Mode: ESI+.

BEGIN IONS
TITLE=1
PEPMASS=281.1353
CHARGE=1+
161.096 6 C11H13O+
175.112 6 C12H15O+
189.091 7 C12H13O2+
202.078 24
203.084 5
203.107 8 C13H15O2+
207.102 5 C12H15O3+
221.081 6
221.117 12 C13H17O3+
231.101 5
235.133 6
249.112 10
263.128 8
281.136 100 C13H22NaO5+ precursor
END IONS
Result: Tentative composition C13H22NaO5+. Another ion of the same compound would help confirm this. (p = 0.82). Eluted at 373 s.

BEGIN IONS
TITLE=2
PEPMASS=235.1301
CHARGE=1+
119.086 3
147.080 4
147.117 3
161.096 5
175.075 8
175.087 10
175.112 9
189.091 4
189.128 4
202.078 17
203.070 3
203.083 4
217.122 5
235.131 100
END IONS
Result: Composition C12H20NaO3+; not identified further. Another ion of the same compound would help confirm this. Eluted at 375 s.

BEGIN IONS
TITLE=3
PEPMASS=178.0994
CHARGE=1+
55.054 5 C4H7+
57.070 3 C4H9+
69.033 2 C4H5O+
72.044 1 C3H6NO+
83.049 1 C5H7O+
83.085 15 C6H11+
86.060 3 C4H8NO+
97.101 22 C7H13+
100.076 3 C5H10NO+
100.112 3 C6H14N+
107.085 3
125.096 14
142.123 6 C8H16NO+
178.099 100 C8H17ClNO+ precursor
END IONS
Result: [M+H]+ of C8H16ClNO; best candidate, uncertain: 8-chlorooctanamide, NC(=O)CCCCCCCCl. Class: Fatty Acyls. (p = 0.63). Eluted at 376 s.
Ranked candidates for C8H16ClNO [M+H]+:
- 8-chlorooctanamide, NC(=O)CCCCCCCCl: 63%
- none of these: 37%

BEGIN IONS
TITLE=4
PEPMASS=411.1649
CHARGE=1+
202.078 60
203.084 14
259.097 10 C15H15O4+
273.112 10 C16H17O4+
287.127 10 C17H19O4+
291.120 10
301.108 10 C17H17O5+
315.122 11 C18H19O5+
319.117 12
333.132 16
351.142 14
361.127 13
379.136 12
411.163 100 C20H27O9+ precursor
END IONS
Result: C20H27O9+; most likely C20H26O9 as [M+H]+. No structure assigned. (p = 0.89). Eluted at 377 s.

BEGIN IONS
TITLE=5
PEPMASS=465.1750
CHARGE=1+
93.070 4 C7H9+
119.086 4 C9H11+
202.078 28
203.085 6
299.128 4 C18H19O4+
341.139 4 C20H21O5+
373.127 5
387.145 5 C21H23O7+
387.180 4 C22H27O6+
405.155 5 C21H25O8+
433.150 8 C22H25O9+
447.166 6
447.200 5
465.174 100 C23H29O10+ precursor
END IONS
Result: Tentative composition C23H29O10+. A better scan would help confirm this. (p = 0.74). Eluted at 378 s.

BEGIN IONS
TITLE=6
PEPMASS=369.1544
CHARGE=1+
202.078 100
203.084 18
221.118 15 C13H17O3+
231.102 30 C14H15O3+
245.117 21 C15H17O3+
249.112 22 C14H17O4+
259.096 20 C15H15O4+
263.128 17 C15H19O4+
273.113 17 C16H17O4+
277.107 23 C15H17O5+
291.122 26
309.128 18
319.118 27 C17H19O6+
337.126 31
END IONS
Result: C18H25O8+; most likely C18H24O8 as [M+H]+. No structure assigned. (p = 0.81). Eluted at 379 s.

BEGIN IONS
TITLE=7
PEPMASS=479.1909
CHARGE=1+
202.078 34
203.084 7
341.139 4 C20H21O5+
387.144 5 C21H23O7+
401.161 9 C22H25O7+
405.155 4 C21H25O8+
415.139 4 C22H23O8+
419.172 4
429.155 4 C23H25O8+
433.187 5
447.128 5
447.166 7
461.182 8 C24H29O9+
479.190 100 C24H31O10+ precursor
END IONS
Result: Tentative composition C24H31O10+. (p = 0.53). Eluted at 381 s.

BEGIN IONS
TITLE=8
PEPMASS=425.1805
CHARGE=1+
59.049 21 C3H7O+
202.078 92
203.084 14
241.122 14 C16H17O2+
273.112 14 C16H17O4+
287.127 15 C17H19O4+
315.122 15 C18H19O5+
333.133 13 C18H21O6+
347.148 18
375.144 18 C20H23O7+
393.118 17
393.156 21
407.170 17 C21H27O8+
425.179 100 C21H29O9+ precursor
END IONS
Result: C21H29O9+; most likely C21H28O9 as [M+H]+. No structure assigned. (p = 0.84). Eluted at 382 s.

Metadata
Listed for the study as a whole: Synechococcus, environmental samples
Mass spectrometer: Orbitrap Exploris 480
Sample metadata: method: Pos mode, MS2, Orbitrap Exploris 480, C18; material: DOM extract with medium algal extract (15 ug)
Data set: DOM Interlab Ring Trial LCMS - Lab 26
